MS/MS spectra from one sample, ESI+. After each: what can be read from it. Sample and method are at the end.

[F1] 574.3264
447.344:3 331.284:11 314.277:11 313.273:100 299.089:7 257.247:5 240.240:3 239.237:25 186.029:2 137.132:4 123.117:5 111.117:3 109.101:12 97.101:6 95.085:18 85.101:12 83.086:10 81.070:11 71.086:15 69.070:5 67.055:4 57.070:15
A weak lead: SQMG 16:0, C25H48O11S, [M+NH4]+. (p = 0.58). Elutes at 675 s.
Peaks: 331.284: C19H39O4+ | 313.273: C19H37O3+ | 257.247: C16H33O2+ | 239.237: C16H31O+ | 123.117: C9H15+ | 109.101: C8H13+ | 97.101: C7H13+ | 95.085: C7H11+ | 85.101: C6H13+ | 83.086: C6H11+ | 81.070: C6H9+ | 71.086: C5H11+ | 69.070: C5H9+ | 57.070: C4H9+

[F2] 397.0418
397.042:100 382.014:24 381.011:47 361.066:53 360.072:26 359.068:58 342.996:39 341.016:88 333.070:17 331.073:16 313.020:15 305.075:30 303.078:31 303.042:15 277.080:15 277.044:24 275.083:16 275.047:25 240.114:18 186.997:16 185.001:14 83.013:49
Precursor loses HCl to 361.066. Fragments with one fitting formula: 83.013 C4H3O2+. Formula: undetermined. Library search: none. Elutes at 682 s.

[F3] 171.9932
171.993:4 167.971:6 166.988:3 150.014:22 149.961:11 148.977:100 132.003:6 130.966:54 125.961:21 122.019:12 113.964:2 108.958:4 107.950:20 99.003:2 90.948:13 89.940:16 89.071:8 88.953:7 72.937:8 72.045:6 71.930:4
Reads as inorganic or metal-containing ion. (p = 0.80). Elutes at 670 s.

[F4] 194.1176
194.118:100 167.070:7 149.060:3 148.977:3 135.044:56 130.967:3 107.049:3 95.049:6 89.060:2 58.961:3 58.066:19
Tentatively (4-carboxyphenyl)methyl-trimethylazanium, C[N+](C)(C)Cc1ccc(C(=O)O)cc1 (C11H16NO2, [M]+). (p = 0.55). Elutes at 691 s.
Candidates for C11H16NO2 [M]+, with the chance of each: (4-carboxyphenyl)methyl-trimethylazanium, C[N+](C)(C)Cc1ccc(C(=O)O)cc1: 0.55 | (3-carboxyphenyl)methyl-trimethylazanium, C[N+](C)(C)Cc1cccc(C(=O)O)c1: 0.06 | not listed: 0.39
Peaks: 194.118: C11H16NO2+ (precursor) | 149.060: C9H9O2+ (C2H7N lost) | 135.044: C8H7O2+ (C3H9N lost) | 107.049: C7H7O+ (C4H9NO lost) | 95.049: C6H7O+ (C5H9NO lost) | 58.066: C3H8N+

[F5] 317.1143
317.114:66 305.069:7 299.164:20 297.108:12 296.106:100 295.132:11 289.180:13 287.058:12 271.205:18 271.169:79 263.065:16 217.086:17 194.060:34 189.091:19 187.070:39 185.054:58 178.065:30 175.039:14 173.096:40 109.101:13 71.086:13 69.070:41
The ion is C19H18NaO3+. Another ion of the same compound would help confirm this. Some main peaks are unassigned, so the spectrum may be mixed. Elutes at 675 s.

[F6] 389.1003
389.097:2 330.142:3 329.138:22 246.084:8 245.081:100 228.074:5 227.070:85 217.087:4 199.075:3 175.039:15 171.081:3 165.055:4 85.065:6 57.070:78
Fragments with one fitting formula: 57.070 C4H9+. Candidate ion formulas, none certain: C15H21N2O8S+ (score 0.25, explains 86%); C23H17O6+ (score 0.11, explains 78%). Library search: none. Elutes at 683 s.

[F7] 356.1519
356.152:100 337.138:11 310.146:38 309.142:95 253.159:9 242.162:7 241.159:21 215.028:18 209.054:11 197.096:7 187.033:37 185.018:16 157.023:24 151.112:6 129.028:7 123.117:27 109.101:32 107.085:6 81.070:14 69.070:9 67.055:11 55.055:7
Fragments with one fitting formula: 123.117 C9H15+, 109.101 C8H13+, 107.085 C8H11+, 81.070 C6H9+, 69.070 C5H9+, 67.055 C5H7+, 55.055 C4H7+. Formula: undetermined. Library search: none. Elutes at 698 s.

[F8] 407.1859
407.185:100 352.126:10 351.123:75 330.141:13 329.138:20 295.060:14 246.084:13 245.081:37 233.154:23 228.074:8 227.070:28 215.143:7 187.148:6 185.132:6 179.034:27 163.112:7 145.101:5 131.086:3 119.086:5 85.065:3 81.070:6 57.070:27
Likely formula C25H26O5 ([M+H]+, ion C25H27O5+). (p = 0.90). Elutes at 678 s.
Peaks: 407.185: C25H27O5+ (precursor) | 351.123: C21H19O5+ (C4H8 lost) | 329.138: C19H21O5+ (C6H6 lost) | 295.060: C17H11O5+ | 245.081: C14H13O4+ | 233.154: C15H21O2+ | 227.070: C14H11O3+ | 215.143: C15H19O+ | 187.148: C14H19+ | 185.132: C14H17+ | 179.034: C9H7O4+ | 163.112: C11H15O+ | 145.101: C11H13+ | 131.086: C10H11+ | 119.086: C9H11+ | 85.065: C5H9O+ | 81.070: C6H9+ | 57.070: C4H9+

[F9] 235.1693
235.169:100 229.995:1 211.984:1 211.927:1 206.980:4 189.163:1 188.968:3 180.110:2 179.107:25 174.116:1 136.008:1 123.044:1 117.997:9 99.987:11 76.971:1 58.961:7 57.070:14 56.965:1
Likely formula C15H22O2 ([M+H]+, ion C15H23O2+). (p = 0.83). Elutes at 702 s.
Candidates for C15H22O2 [M+H]+, with the chance of each: Petasol, C=C(C)C1CC2(C)C(=CC1=O)CCC(O)C2C: 0.13 | 3,5-Ditert-butyl-4-hydroxybenzaldehyde, CC(C)(C)c1cc(C=O)cc(C(C)(C)C)c1O: 0.13 | 3,5-Di-tert-butylsalicylaldehyde, CC(C)(C)c1cc(C=O)c(O)c(C(C)(C)C)c1: 0.03 | not listed: 0.71
Peaks: 235.169: C15H23O2+ (precursor) | 179.107: C11H15O2+ (C4H8 lost) | 57.070: C4H9+

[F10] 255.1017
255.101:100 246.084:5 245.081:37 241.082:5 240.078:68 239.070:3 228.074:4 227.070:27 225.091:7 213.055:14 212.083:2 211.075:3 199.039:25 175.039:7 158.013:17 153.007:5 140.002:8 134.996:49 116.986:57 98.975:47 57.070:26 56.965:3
[M+H]+ of C16H14O3; a weak lead is 3-(alpha,alpha-dimethylallyl)psoralen, C=CC(C)(C)c1cc2cc3ccoc3cc2oc1=O or something close to it. Elutes at 684 s.

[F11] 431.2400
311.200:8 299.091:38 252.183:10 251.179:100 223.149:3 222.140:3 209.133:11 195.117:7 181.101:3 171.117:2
Formula: undetermined. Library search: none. Elutes at 678 s.

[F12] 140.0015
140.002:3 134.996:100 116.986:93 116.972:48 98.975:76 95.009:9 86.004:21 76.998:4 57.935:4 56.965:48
Reads as inorganic or metal-containing ion. (p = 0.80). Elutes at 689 s.

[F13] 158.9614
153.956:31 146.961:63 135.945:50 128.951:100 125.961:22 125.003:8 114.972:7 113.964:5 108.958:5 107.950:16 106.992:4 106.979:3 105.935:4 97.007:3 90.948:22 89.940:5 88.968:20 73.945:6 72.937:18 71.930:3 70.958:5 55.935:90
Reads as inorganic or metal-containing ion. (p = 0.80). Elutes at 703 s.

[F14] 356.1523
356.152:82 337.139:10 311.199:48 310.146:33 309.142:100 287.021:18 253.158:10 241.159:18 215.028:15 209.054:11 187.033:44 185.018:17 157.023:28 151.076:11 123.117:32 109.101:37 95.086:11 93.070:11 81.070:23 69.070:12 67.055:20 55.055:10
Fragments with one fitting formula: 123.117 C9H15+, 109.101 C8H13+, 95.086 C7H11+, 93.070 C7H9+, 81.070 C6H9+, 69.070 C5H9+, 67.055 C5H7+, 55.055 C4H7+. Formula: undetermined. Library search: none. Elutes at 672 s.

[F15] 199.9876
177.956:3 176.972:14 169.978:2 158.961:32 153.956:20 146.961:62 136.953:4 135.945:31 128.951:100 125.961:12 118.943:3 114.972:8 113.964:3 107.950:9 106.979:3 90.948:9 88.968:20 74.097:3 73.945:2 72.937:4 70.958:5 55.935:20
Reads as inorganic or metal-containing ion. (p = 0.80). Elutes at 702 s.

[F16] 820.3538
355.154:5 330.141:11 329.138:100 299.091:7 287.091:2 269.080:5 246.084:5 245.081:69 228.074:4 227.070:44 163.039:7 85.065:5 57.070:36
Fragments with one fitting formula: 85.065 C5H9O+, 57.070 C4H9+. Formula: undetermined. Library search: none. Elutes at 685 s.

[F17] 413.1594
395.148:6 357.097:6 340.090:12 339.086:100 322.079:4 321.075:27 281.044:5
Likely formula C23H24O7 ([M+H]+, ion C23H25O7+). (p = 0.79). Elutes at 702 s.
Peaks: 395.148: C23H23O6+ (H2O lost) | 357.097: C19H17O7+ (C4H8 lost) | 339.086: C19H15O6+ (C4H10O lost) | 281.044: C16H9O5+

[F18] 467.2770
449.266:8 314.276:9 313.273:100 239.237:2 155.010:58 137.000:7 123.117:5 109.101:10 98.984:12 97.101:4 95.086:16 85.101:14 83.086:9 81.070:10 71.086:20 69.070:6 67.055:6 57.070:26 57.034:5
Best ion formula, uncertain: C22H44O8P+. (p = 0.68). Elutes at 701 s.
Peaks: 449.266: C22H42O7P+ (H2O lost) | 313.273: C19H37O3+ | 155.010: C3H8O5P+ | 137.000: C3H6O4P+ | 123.117: C9H15+ | 109.101: C8H13+ | 98.984: H4O4P+ | 97.101: C7H13+ | 95.086: C7H11+ | 85.101: C6H13+ | 83.086: C6H11+ | 81.070: C6H9+ | 71.086: C5H11+ | 69.070: C5H9+ | 67.055: C5H7+ | 57.070: C4H9+ | 57.034: C3H5O+

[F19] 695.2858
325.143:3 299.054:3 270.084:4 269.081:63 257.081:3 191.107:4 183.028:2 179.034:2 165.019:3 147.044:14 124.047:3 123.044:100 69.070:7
Fragments with one fitting formula: 69.070 C5H9+. Candidate ion formulas, none certain: C29H47N2O17+ (score 0.46, explains 97%). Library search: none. Elutes at 694 s.

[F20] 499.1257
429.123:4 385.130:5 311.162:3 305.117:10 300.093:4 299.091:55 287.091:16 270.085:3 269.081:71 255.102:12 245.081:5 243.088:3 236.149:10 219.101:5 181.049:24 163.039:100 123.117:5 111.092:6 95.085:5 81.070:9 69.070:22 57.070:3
Fragments with one fitting formula: 123.117 C9H15+, 111.092 C6H11N2+, 95.085 C7H11+, 81.070 C6H9+, 69.070 C5H9+. Formula: undetermined. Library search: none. Elutes at 690 s.

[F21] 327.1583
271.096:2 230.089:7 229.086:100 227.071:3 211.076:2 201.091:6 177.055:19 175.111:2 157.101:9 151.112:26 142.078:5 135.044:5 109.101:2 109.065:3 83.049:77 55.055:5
Tentatively CC(C)=CC(=O)CC1(C)c2c(c3c(C)cccc3oc2=O)OC1C (C20H22O4, [M+H]+). (p = 0.52). Elutes at 695 s.
Candidates for C20H22O4 [M+H]+, with the chance of each: CC(C)=CC(=O)CC1(C)c2c(c3c(C)cccc3oc2=O)OC1C: 0.52 | not listed: 0.48
Peaks: 229.086: C14H13O3+ (C6H10O lost) | 201.091: C13H13O2+ | 177.055: C10H9O3+ | 157.101: C12H13+ | 151.112: C10H15O+ | 135.044: C8H7O2+ | 83.049: C5H7O+ | 55.055: C4H7+

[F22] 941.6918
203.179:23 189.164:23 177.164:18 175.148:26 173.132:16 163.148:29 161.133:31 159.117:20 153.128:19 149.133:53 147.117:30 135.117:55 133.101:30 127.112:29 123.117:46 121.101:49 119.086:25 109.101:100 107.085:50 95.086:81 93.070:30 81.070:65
Best ion formula, uncertain: C53H97O13+. (p = 0.54). Elutes at 689 s.
Peaks: 203.179: C15H23+ | 189.164: C14H21+ | 177.164: C13H21+ | 175.148: C13H19+ | 173.132: C13H17+ | 163.148: C12H19+ | 161.133: C12H17+ | 159.117: C12H15+ | 153.128: C10H17O+ | 149.133: C11H17+ | 147.117: C11H15+ | 135.117: C10H15+ | 133.101: C10H13+ | 127.112: C8H15O+ | 123.117: C9H15+ | 121.101: C9H13+ | 119.086: C9H11+ | 109.101: C8H13+ | 107.085: C8H11+ | 95.086: C7H11+ | 93.070: C7H9+ | 81.070: C6H9+

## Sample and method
Acquired on: Q-Exactive plus
Study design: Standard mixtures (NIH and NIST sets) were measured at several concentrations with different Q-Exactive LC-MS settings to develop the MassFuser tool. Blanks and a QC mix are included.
Preparation in this study: Standard mixtures injected at 5 or 25 uL on Q-Exactive Plus; MS1 resolution 17K or 35K; data-dependent MS2 TOP4 or TOP8.
This injection: dose: concentration level 1; run type: standard; material: NIH standard mixture; method: MS1 resolution 17K, TOP8
Title: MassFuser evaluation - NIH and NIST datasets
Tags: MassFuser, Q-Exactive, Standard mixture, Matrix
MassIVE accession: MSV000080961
